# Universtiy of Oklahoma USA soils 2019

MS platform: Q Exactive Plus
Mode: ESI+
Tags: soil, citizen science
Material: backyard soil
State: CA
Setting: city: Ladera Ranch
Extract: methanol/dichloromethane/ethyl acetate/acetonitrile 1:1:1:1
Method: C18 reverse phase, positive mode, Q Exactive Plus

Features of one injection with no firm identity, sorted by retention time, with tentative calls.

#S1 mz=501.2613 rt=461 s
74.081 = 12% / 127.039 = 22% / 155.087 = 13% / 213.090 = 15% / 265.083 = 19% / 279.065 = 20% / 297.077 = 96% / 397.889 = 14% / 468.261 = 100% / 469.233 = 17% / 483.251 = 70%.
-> Ranked ion formulas (unconfirmed): C27H37N2O7+ (score 0.33, explains 75%). Mass differences fit H2O to 483.251. By mass alone: 127.039 C6H7O3+.

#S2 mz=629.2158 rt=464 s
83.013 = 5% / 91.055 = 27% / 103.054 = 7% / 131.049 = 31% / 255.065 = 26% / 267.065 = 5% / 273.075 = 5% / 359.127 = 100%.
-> Ranked ion formulas (unconfirmed): C39H33O8+ (score 0.22, explains 88%). By mass alone: 103.054 C8H7+, 91.055 C7H7+, 83.013 C4H3O2+. Often a marker: 91.055 (benzyl or tropylium); isomers are possible.

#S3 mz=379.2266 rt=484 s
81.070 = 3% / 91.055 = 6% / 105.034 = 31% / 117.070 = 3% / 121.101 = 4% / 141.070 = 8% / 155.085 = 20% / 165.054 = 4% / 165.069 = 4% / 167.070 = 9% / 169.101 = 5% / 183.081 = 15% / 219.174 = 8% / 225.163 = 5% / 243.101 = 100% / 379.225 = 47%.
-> Best ion formula, uncertain: C25H31O3+.

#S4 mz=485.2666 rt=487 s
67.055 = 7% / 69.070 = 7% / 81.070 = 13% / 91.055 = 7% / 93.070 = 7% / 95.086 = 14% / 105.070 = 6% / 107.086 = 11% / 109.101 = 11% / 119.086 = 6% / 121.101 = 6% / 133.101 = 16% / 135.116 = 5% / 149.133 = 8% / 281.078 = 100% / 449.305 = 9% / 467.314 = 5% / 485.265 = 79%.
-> Ranked ion formulas (unconfirmed): C25H42O7P+ (score 0.71, explains 91%). Top candidate: [M+H]+ of C25H41O7P. By mass alone: 133.101 C10H13+, 109.101 C8H13+, 107.086 C8H11+, 95.086 C7H11+, 81.070 C6H9+.

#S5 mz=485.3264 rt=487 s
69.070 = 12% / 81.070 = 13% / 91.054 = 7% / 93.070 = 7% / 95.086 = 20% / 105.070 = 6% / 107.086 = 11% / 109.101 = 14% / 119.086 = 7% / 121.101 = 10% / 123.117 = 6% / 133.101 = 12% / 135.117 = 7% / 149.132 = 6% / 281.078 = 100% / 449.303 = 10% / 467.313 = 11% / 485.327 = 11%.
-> Composition C30H45O5+; not identified further.

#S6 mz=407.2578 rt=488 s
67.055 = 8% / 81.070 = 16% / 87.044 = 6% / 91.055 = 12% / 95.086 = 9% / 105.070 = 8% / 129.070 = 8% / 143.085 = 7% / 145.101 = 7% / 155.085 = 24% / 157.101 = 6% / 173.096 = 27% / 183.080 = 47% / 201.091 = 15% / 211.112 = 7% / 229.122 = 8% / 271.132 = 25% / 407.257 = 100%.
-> Ranked ion formulas (unconfirmed): C27H35O3+ (score 0.83, explains 100%). By mass alone: 155.085 C12H11+, 95.086 C7H11+, 91.055 C7H7+, 81.070 C6H9+, 67.055 C5H7+. Often a marker: 91.055 (benzyl or tropylium); isomers are possible.

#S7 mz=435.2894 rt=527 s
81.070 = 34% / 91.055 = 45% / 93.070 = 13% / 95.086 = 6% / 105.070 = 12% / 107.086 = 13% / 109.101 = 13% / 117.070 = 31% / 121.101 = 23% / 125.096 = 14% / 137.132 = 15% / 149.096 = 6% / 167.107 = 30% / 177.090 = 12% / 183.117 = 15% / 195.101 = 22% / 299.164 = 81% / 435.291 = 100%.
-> Best ion formula, uncertain: C29H39O3+.

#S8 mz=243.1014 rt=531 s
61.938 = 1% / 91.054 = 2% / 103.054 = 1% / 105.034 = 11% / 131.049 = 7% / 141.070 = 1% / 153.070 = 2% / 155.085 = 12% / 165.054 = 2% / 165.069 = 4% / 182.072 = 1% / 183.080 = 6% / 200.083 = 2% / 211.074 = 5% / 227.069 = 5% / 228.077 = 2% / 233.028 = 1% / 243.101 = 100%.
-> Likely formula C15H14O3 ([M+H]+, ion C15H15O3+).

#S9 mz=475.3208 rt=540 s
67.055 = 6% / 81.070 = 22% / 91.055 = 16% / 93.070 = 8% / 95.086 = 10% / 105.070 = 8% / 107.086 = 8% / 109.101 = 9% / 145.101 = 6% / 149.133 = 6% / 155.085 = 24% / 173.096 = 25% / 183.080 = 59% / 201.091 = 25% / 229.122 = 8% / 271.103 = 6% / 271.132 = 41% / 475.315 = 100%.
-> Ranked ion formulas (unconfirmed): C32H43O3+ (score 0.82, explains 97%). Top candidate: [M+H]+ of C32H42O3. By mass alone: 155.085 C12H11+, 109.101 C8H13+, 95.086 C7H11+, 91.055 C7H7+, 81.070 C6H9+. Often a marker: 91.055 (benzyl or tropylium); isomers are possible.

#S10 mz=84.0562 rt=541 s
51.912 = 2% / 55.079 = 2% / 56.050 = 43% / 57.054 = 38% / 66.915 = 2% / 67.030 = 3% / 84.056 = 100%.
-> By mass alone: 67.030 C3H3N2+, 56.050 C3H6N+.

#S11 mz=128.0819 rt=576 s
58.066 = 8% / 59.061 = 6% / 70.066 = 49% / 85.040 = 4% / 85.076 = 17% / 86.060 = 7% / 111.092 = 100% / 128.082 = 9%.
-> Best ion formula, uncertain: C5H10N3O+. Some main peaks are unassigned, so the spectrum may be mixed.

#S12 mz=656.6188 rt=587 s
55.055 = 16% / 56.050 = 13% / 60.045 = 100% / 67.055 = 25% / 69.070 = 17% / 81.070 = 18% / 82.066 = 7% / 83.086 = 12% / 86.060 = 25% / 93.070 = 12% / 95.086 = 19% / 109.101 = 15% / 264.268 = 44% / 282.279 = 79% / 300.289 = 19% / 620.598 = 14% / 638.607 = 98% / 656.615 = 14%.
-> Tentatively the lipid Cer 40:0;O4 (C40H81NO5, [M+H]+).

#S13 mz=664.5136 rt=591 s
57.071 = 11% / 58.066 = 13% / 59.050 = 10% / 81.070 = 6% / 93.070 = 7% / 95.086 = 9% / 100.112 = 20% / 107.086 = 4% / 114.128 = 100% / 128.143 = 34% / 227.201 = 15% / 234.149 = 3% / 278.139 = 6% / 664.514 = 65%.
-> Best ion formula, uncertain: C39H70NO7+.

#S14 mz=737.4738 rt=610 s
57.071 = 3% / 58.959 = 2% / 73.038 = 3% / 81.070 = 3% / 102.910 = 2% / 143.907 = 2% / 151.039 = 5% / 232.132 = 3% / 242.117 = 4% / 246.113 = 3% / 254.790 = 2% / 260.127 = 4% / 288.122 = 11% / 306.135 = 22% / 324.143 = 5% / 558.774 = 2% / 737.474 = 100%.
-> Best ion formula, uncertain: C46H66NaO6+. This ion alone may not settle the call.

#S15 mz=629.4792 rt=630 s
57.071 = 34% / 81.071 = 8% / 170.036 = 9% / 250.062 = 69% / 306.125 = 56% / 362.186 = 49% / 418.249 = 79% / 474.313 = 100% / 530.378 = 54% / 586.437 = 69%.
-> By mass alone: 81.071 C6H9+, 57.071 C4H9+.

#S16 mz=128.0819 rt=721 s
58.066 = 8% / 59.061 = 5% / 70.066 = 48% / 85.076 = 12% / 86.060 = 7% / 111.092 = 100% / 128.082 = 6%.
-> Best ion formula, uncertain: C5H10N3O+. Some main peaks are unassigned, so the spectrum may be mixed.
